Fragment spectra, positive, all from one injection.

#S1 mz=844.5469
844.548 → 52 [C46H80NNaO9P+ (precursor)]
842.538 → 4
841.576 → 7
840.573 → 3
788.486 → 3
787.480 → 10
786.478 → 26 [C43H72NaO9P+•]
785.475 → 50 [C43H71NaO9P+ (C3H9N lost)]
783.464 → 6
782.501 → 6
781.495 → 4
663.493 → 10
662.484 → 32
661.481 → 66
660.471 → 4
659.470 → 5 [C43H63O5+]
658.510 → 9
657.504 → 7
185.077 → 5
184.073 → 100
146.981 → 13 [C2H5NaO4P+]
86.097 → 10 [C5H12N+]
Assignment: Tentative composition C46H80NNaO9P+. Likely class: Glycerophospholipids. Another ion of the same compound would help confirm this. Confidence 0.79. Eluted at 9.0 min.

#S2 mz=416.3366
416.335 → 41 [C23H46NO5+ (precursor)]
184.071 → 9
145.047 → 6
134.067 → 7
133.066 → 100 [C9H9O+]
119.086 → 10 [C9H11+]
113.056 → 5
95.050 → 5
85.029 → 28 [C4H5O2+]
Assignment: Ion formula C23H46NO5+; adduct and structure open. Likely class: Fatty Acyls. A better scan would help confirm this. Confidence 0.97. Eluted at 6.1 min.

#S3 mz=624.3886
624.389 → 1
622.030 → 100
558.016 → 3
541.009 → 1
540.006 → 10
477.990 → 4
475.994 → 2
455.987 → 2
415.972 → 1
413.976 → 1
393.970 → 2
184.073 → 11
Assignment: Tentative composition C30H59NO10P+. A better scan would help confirm this. Much of the strong signal is not assigned to this ion. Eluted at 7.2 min.

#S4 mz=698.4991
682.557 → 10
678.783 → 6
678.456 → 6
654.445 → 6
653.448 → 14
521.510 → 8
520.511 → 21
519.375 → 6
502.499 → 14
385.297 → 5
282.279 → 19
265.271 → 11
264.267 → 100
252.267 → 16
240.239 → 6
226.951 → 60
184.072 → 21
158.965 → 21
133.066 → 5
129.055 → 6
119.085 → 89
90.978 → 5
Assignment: Fragments with one fitting formula: 129.055 C6H9O3+, 119.085 C9H11+. Formula: undetermined. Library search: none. Eluted at 9.9 min.

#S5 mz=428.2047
428.203 → 27 [C17H35NO9P+ (precursor)]
403.084 → 19
385.071 → 7
285.187 → 6
255.124 → 5
245.140 → 10
185.075 → 8
184.073 → 100
125.000 → 11 [C2H6O4P+]
104.107 → 27 [C5H14NO+]
Assignment: Probably LPC 9:1;O2, C17H34NO9P, as [M+H]+. Confidence 0.81. Eluted at 3.0 min.

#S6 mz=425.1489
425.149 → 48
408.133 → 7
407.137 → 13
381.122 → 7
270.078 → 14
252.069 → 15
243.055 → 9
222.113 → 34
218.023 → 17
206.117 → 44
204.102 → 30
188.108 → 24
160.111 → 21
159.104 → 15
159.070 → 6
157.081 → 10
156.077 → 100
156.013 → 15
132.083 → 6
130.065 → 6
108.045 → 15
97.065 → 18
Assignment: Losses from the precursor: H2O to 407.137. Fragments with one fitting formula: 156.077 C6H10N3O2+, 130.065 C9H8N+, 108.045 C6H6NO+, 97.065 C6H9O+. Candidate ion formulas, none certain: C18H25N4O6S+ (80% of fragment height). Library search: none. Eluted at 4.4 min.

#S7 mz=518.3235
518.322 → 18 [C26H49NO7P+ (precursor)]
516.302 → 4
500.318 → 3
457.234 → 6
335.261 → 2
312.261 → 3
311.257 → 11
258.108 → 4
185.076 → 7
184.072 → 100
146.982 → 13
135.118 → 2
124.999 → 4
119.084 → 4
105.111 → 4
104.107 → 26 [C5H14NO+]
86.098 → 7
Assignment: Probably LPC 18:3, C26H48NO7P, as [M+H]+. Confidence 0.75. Eluted at 5.9 min.

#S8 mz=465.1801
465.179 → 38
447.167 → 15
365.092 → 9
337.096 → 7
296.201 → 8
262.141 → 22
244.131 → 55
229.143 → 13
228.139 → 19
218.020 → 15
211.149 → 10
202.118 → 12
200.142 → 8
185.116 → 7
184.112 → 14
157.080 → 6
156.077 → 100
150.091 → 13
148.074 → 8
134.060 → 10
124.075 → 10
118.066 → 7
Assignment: Fragments with one fitting formula: 150.091 C9H12NO+, 118.066 C8H8N+. Candidate ion formulas, none certain: C21H29N4O6S+ (87% of fragment height). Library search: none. Eluted at 5.0 min.

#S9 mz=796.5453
796.548 → 18 [C42H80NNaO9P+ (precursor)]
794.852 → 2
794.521 → 2
770.847 → 3
742.446 → 2
741.449 → 8
739.493 → 3
738.476 → 9
737.476 → 20 [C39H71NaO9P+ (C3H9N lost)]
618.460 → 3
617.459 → 11
615.482 → 3
614.485 → 8
613.482 → 22
611.466 → 2
595.470 → 2
320.865 → 2
226.953 → 4
185.077 → 7
184.073 → 100
146.982 → 16 [C2H5NaO4P+]
86.096 → 4
Assignment: Tentative composition C42H80NNaO9P+. Confidence 0.64. Eluted at 9.9 min.

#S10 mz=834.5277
834.525 → 13 [C44H78NNaO10P+ (precursor)]
832.565 → 5
832.508 → 5
831.557 → 5
779.479 → 4
778.473 → 3
777.467 → 8 [C41H71NaO10P+ (C3H7N lost)]
776.456 → 7
775.454 → 13 [C41H69NaO10P+ (C3H9N lost)]
774.443 → 3
773.443 → 4
655.491 → 4
654.479 → 3
653.476 → 10
652.462 → 9
651.460 → 22
650.451 → 3
649.446 → 5
185.077 → 7
184.073 → 100
146.981 → 3
86.097 → 3
Assignment: Tentative composition C44H78NNaO10P+. Likely class: Glycerophospholipids. Confidence 0.58. Eluted at 8.4 min.

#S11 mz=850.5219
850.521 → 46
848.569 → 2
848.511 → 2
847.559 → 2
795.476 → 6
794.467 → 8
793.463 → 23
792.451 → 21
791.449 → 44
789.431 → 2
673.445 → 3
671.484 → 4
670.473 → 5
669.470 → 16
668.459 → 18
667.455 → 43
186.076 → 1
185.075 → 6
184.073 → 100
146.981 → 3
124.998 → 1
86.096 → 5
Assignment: Losses from the precursor: C3H9N to 791.449. Fragments with one fitting formula: 86.096 C5H12N+. Formula: undetermined. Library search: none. Eluted at 8.3 min.

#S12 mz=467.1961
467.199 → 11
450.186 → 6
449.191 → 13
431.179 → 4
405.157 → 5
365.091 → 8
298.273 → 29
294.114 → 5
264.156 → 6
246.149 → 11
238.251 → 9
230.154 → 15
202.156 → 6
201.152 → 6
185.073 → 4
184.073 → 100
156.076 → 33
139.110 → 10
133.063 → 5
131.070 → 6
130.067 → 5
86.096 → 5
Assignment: Fragments with one fitting formula: 156.076 C6H10N3O2+, 131.070 C6H11O3+. Formula: undetermined. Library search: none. Eluted at 5.4 min.

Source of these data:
Source: Mus musculus
Acquired on: impact
Preparation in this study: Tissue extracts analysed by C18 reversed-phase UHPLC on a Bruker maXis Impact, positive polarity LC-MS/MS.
Run details: material: vagina; method: C18 RP-UHPLC positive maXis Impact; treatment: GBS colonization
